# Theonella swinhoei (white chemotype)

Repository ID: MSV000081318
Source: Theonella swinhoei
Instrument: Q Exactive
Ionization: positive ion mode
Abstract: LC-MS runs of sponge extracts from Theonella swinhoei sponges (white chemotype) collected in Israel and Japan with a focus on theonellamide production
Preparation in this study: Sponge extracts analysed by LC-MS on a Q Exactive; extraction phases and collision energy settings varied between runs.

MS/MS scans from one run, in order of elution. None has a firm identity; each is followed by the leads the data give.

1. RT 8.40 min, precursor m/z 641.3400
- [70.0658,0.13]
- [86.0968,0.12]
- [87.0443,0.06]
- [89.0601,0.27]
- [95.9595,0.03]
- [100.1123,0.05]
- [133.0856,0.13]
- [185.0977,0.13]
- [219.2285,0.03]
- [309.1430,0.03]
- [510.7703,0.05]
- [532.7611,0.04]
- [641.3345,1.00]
Small ions: 100.1123 C6H14N+, 89.0601 C4H9O2+, 87.0443 C4H7O2+, 86.0968 C5H12N+, 70.0658 C4H8N+. No confident formula. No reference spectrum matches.

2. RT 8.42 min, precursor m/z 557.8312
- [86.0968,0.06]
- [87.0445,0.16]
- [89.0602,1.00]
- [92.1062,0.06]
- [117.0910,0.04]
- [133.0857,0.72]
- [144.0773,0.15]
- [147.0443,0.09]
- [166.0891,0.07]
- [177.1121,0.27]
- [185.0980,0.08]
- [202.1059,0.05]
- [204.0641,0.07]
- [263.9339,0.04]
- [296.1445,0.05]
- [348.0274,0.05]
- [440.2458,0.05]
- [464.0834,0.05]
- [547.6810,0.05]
Small ions: 144.0773 C5H10N3O2+, 89.0602 C4H9O2+, 87.0445 C4H7O2+, 86.0968 C5H12N+. No confident formula. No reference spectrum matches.

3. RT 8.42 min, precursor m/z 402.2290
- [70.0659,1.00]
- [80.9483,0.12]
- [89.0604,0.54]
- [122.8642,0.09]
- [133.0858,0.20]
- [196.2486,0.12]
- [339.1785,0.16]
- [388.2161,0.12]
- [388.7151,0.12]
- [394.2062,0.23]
Small ions: 89.0604 C4H9O2+, 70.0659 C4H8N+. No confident formula. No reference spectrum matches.
